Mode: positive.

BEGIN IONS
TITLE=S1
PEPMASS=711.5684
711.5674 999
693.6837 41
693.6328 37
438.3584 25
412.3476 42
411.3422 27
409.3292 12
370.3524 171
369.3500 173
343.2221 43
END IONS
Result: Tentative composition C47H76NaO3+. Another ion of the same compound would help confirm this. It comes off at 552 s.

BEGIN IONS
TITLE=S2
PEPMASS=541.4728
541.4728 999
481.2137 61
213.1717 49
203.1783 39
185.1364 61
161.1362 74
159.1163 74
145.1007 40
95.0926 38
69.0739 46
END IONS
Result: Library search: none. Formula: undetermined. Small ions: 159.1163 C12H15+, 145.1007 C11H13+. It comes off at 573 s.

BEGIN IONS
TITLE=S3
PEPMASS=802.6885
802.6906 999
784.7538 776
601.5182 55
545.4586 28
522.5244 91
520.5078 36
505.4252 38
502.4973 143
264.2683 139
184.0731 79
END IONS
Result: Tentative composition C50H92NO6+. It comes off at 574 s.

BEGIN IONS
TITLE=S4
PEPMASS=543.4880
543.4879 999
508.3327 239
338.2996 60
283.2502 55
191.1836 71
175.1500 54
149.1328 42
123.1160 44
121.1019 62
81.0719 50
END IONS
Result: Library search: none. Formula: undetermined. Small ions: 149.1328 C11H17+, 123.1160 C9H15+, 121.1019 C9H13+. It comes off at 579 s.

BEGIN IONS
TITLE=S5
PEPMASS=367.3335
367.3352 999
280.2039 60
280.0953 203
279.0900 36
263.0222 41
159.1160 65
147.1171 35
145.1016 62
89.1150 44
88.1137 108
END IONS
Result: Tentative composition C27H43+. A better scan would help confirm this. It comes off at 564 s.

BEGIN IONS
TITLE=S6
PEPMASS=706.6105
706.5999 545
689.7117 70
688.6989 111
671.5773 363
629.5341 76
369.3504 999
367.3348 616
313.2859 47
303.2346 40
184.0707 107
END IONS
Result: Likely the lipid CE 20:4;O (C47H76O3, [M+NH4]+). A better scan would help confirm this. Confidence 0.73. It comes off at 551 s.
Peak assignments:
- 671.5773: C47H75O2+
- 369.3504: C27H45+
- 367.3348: C27H43+

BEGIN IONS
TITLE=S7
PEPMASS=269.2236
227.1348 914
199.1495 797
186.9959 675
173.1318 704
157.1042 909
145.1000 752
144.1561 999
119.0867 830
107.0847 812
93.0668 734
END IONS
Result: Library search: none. Formula: undetermined. Small ions: 107.0847 C8H11+. It comes off at 543 s.

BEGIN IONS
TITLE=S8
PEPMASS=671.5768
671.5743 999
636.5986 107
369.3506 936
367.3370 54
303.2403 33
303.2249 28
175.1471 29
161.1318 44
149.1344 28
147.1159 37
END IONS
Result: Likely the lipid CE 20:5 (C47H74O2, [M+H]+). Confidence 0.73. It comes off at 551 s.
Peak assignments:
- 671.5743: C47H75O2+ (precursor)
- 369.3506: C27H45+
- 367.3370: C27H43+
- 161.1318: C12H17+

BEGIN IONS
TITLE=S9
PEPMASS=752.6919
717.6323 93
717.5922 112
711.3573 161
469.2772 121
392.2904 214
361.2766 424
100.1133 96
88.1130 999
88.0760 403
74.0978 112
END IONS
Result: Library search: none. Formula: undetermined. Small ions: 88.1130 C5H14N+, 88.0760 C4H10NO+. It comes off at 549 s.

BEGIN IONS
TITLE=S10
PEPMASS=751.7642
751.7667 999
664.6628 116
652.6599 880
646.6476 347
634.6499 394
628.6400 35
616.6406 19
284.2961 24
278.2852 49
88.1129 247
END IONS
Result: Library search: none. Tentative formulas, best first: C48H99N2O3+, score 0.28. Small ions: 88.1129 C5H14N+. It comes off at 539 s.

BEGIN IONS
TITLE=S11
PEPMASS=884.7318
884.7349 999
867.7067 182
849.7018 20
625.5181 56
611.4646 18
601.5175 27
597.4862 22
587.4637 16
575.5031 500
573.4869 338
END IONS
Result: Tentative composition C55H98NO7+. It comes off at 569 s.
Peak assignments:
- 884.7349: C55H98NO7+ (precursor)
- 867.7067: C55H95O7+
- 625.5181: C41H69O4+
- 601.5175: C39H69O4+
- 597.4862: C39H65O4+
- 575.5031: C37H67O4+
- 573.4869: C37H65O4+

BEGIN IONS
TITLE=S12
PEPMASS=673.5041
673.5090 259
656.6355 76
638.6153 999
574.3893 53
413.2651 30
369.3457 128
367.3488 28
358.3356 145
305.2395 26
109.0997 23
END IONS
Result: Reads as inorganic or metal-containing ion. A better scan would help confirm this. Confidence 0.78. It comes off at 553 s.

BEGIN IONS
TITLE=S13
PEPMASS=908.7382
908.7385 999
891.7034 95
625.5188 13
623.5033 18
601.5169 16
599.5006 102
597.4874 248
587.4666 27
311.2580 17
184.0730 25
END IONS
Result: C57H98NO7+; most likely C57H94O7 as [M+NH4]+. No structure assigned. Class: Glycerolipids. Confidence 0.97. It comes off at 563 s.
Peak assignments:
- 908.7385: C57H98NO7+ (precursor)
- 891.7034: C57H95O7+
- 625.5188: C41H69O4+
- 623.5033: C41H67O4+
- 601.5169: C39H69O4+
- 599.5006: C39H67O4+
- 597.4874: C39H65O4+
- 587.4666: C37H63O5+
- 311.2580: C19H35O3+
- 184.0730: C9H12O4+•

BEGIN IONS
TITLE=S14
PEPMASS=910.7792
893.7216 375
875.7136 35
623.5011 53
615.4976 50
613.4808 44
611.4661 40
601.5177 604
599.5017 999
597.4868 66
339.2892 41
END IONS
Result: C58H104NO6+; most likely C58H100O6 as [M+NH4]+. No structure assigned. Confidence 0.78. It comes off at 572 s.
Peak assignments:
- 623.5011: C41H67O4+
- 615.4976: C39H67O5+
- 613.4808: C39H65O5+
- 601.5177: C39H69O4+
- 599.5017: C39H67O4+
- 597.4868: C39H65O4+
- 339.2892: C21H39O3+

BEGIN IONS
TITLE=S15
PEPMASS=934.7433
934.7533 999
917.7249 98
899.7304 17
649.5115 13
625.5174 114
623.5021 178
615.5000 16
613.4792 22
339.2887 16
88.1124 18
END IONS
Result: C59H100NO7+; most likely C59H96O7 as [M+NH4]+. No structure assigned. Confidence 0.89. It comes off at 570 s.
Peak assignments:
- 934.7533: C59H100NO7+ (precursor)
- 917.7249: C59H97O7+
- 625.5174: C41H69O4+
- 623.5021: C41H67O4+
- 615.5000: C39H67O5+
- 613.4792: C39H65O5+
- 339.2887: C21H39O3+

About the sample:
Species: Homo sapiens
Run details: clinical group: scleroderma with PAH; material: plasma; treatment: peak exercise; method: reversed-phase LC-MS, positive mode, QTOF
Title: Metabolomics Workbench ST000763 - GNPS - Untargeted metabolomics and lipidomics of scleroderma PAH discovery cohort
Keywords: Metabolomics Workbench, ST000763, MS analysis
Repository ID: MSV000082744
